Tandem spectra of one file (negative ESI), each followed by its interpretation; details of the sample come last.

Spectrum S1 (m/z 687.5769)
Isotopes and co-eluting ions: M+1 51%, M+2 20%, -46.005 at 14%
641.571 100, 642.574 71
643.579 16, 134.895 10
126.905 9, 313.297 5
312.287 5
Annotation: Likely inorganic or metal-containing ion. It comes off at 10.5 min.

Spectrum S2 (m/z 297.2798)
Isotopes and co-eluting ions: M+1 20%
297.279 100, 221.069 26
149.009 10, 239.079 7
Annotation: The ion is C19H37O2-. A better scan would help confirm this. It comes off at 10.5 min.

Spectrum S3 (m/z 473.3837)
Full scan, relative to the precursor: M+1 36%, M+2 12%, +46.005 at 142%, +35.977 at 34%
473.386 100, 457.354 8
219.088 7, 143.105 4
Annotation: Best ion formula, uncertain: C27H53O6-. A better scan would help confirm this. It comes off at 10.5 min.

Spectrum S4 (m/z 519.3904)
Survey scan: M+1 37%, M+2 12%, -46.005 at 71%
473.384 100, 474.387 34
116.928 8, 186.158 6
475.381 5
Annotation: Precursor loses CH2O2 to 473.384. Best ion formula, uncertain: C28H55O8-. A better scan would help confirm this. It comes off at 10.5 min.

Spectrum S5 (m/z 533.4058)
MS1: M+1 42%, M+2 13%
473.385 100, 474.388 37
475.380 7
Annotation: Precursor loses C2H4O2 to 473.385. Best ion formula, uncertain: C29H57O8-. This ion alone may not settle the call. It comes off at 10.5 min.

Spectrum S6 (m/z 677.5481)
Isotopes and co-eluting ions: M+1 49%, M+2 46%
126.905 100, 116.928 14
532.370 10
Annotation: Likely inorganic or metal-containing ion. It comes off at 10.5 min.

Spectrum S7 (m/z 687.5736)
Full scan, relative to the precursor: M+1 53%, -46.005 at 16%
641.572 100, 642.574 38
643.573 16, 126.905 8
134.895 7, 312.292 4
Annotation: Likely inorganic or metal-containing ion. It comes off at 10.5 min.

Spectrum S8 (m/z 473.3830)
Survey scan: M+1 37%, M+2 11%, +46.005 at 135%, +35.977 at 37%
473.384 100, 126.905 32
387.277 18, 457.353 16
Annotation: Best ion formula, uncertain: C27H53O6-. A better scan would help confirm this. It comes off at 10.5 min.

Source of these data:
Species: Asparagopsis taxiformis
Acquired on: Bruker timsTOF
Sampling year: 2022
Time: Summer
Material: gametophyte thalli
This injection: chromatography: Reversed phase; Phenomenex Kinetex C18 (50 x 2.1mm,1.7um); site: Shikmona
Study: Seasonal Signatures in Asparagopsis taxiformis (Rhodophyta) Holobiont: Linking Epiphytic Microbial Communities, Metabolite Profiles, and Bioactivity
